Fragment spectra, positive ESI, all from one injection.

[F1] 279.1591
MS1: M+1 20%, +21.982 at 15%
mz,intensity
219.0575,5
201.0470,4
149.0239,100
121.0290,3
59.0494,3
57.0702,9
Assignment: Likely Dibutyl phthalate, CCCCOC(=O)c1ccccc1C(=O)OCCCC or a close isomer (C16H22O4, [M+H]+). Likely class: Benzene and substituted derivatives. Estimated probability 0.82. Elutes at 14 s. Collision energy 35.
Chance of each structure for C16H22O4 [M+H]+: Dibutyl phthalate, CCCCOC(=O)c1ccccc1C(=O)OCCCC, p=0.82 | Diisobutyl phthalate, CC(C)COC(=O)c1ccccc1C(=O)OCC(C)C, p=0.06 | not listed, p=0.12
Assigned peaks: 149.0239: C8H5O3+ | 57.0702: C4H9+

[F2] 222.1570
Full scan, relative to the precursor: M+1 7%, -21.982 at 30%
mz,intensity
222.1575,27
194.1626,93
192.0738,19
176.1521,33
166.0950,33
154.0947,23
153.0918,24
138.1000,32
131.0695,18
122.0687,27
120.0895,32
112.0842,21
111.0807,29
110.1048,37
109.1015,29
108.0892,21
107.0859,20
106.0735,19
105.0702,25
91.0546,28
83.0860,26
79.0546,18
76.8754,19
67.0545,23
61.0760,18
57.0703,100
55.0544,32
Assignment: The ion is C14H21O2+. What was isolated is the M+1 isotope of that ion. Elutes at 15 s. Collision energy 35.

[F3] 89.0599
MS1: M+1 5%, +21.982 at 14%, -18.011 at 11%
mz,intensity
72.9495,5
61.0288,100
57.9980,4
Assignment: Tentatively Ethyl acetate, CCOC(C)=O (C4H8O2, [M+H]+). A better scan would help confirm this. Estimated probability 0.51. Elutes at 15 s. Collision energy 35.
Chance of each structure for C4H8O2 [M+H]+: Ethyl acetate, CCOC(C)=O, p=0.51 | Isopropyl formate, CC(C)OC=O, p=0.08 | not listed, p=0.41
Assigned peaks: 61.0288: C2H5O2+ (loss of C2H4)

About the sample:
Source: Vibrio cholerae
MS platform: Thermo Fusion Orbitrap
Material: bacterial cells
Strain: N16961 background
Method: rp pos
Run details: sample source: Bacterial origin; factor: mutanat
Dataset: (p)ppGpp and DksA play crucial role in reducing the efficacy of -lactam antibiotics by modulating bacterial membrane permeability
